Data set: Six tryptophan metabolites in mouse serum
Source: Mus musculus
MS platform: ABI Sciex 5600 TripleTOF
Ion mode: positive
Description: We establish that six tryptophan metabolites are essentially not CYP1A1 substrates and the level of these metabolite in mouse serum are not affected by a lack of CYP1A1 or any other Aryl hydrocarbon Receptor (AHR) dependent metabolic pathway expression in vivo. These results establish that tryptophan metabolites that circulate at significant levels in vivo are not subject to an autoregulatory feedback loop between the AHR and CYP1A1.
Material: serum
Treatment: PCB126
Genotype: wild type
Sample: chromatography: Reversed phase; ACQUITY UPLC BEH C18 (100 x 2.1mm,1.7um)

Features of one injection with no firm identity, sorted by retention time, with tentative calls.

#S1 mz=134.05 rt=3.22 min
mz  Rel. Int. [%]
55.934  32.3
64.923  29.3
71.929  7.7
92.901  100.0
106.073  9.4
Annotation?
Likely inorganic or metal-containing ion. This scan alone may not settle the call.

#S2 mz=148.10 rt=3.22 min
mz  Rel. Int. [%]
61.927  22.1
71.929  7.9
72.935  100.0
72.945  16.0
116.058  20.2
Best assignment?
Likely inorganic or metal-containing ion. This scan alone may not settle the call.

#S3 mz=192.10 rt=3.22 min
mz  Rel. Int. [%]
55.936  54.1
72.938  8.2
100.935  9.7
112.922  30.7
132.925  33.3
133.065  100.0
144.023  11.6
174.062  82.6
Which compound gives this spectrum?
Likely inorganic or metal-containing ion. This scan alone may not settle the call.

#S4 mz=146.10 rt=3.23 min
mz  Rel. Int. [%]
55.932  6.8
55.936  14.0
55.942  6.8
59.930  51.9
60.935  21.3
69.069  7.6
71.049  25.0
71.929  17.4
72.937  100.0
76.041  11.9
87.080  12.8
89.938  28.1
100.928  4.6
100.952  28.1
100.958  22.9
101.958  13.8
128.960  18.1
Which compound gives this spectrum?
Likely inorganic or metal-containing ion. This scan alone may not settle the call.

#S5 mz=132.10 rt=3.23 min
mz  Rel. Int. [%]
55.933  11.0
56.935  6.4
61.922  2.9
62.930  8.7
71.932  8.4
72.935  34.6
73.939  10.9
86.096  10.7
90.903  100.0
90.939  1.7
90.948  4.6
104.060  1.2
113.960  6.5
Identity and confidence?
Not annotated. The spectrum may be mixed.

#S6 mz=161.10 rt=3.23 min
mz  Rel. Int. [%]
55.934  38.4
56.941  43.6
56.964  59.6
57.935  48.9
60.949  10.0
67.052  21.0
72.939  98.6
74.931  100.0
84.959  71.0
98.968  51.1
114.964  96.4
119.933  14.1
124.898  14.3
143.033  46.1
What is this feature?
Likely inorganic or metal-containing ion. This scan alone may not settle the call.

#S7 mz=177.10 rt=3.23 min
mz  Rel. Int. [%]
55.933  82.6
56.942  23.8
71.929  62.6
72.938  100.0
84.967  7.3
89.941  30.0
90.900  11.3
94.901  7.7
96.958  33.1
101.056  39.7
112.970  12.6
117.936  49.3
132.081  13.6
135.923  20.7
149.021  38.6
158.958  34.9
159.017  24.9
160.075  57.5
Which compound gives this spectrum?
Likely inorganic or metal-containing ion.

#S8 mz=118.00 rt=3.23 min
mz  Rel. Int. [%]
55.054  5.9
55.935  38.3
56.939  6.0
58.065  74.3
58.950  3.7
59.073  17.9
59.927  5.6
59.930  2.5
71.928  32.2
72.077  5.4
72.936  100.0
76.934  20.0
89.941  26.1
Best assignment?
Likely inorganic or metal-containing ion.

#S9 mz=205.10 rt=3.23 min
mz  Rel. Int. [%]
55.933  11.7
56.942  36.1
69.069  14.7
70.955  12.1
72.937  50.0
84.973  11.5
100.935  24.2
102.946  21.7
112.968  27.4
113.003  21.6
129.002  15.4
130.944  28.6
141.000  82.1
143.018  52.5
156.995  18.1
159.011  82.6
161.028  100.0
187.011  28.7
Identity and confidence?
Likely inorganic or metal-containing ion. This scan alone may not settle the call.

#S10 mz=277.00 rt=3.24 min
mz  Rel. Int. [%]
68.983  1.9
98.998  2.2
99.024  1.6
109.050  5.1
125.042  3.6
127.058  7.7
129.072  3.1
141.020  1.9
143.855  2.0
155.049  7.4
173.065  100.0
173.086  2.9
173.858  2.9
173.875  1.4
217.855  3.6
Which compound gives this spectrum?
Likely inorganic or metal-containing ion. This scan alone may not settle the call.

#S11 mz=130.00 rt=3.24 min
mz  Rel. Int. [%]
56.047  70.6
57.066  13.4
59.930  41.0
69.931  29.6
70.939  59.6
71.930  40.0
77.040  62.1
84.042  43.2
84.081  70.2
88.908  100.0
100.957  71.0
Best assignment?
Likely inorganic or metal-containing ion. This scan alone may not settle the call.

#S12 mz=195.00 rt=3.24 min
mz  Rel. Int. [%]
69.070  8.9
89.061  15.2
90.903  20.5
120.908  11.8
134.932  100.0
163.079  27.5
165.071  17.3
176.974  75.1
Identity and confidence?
Likely inorganic or metal-containing ion. This scan alone may not settle the call.

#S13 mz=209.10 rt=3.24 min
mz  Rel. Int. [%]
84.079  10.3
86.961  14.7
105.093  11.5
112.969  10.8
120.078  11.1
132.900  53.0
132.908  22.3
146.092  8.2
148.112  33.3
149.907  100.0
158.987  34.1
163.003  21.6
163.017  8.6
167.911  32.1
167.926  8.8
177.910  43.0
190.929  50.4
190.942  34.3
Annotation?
Likely inorganic or metal-containing ion. This scan alone may not settle the call.

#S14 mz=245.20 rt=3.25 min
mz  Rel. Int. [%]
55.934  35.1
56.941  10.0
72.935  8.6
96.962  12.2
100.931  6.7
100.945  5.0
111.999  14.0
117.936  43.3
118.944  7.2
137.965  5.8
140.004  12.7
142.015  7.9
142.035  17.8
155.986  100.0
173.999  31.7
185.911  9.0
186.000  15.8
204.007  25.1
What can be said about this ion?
Likely inorganic or metal-containing ion. This scan alone may not settle the call.

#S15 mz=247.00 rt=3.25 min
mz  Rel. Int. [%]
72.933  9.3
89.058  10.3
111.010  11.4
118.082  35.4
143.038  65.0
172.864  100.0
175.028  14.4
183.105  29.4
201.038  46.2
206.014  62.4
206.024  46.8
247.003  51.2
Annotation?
Likely inorganic or metal-containing ion. This scan alone may not settle the call.
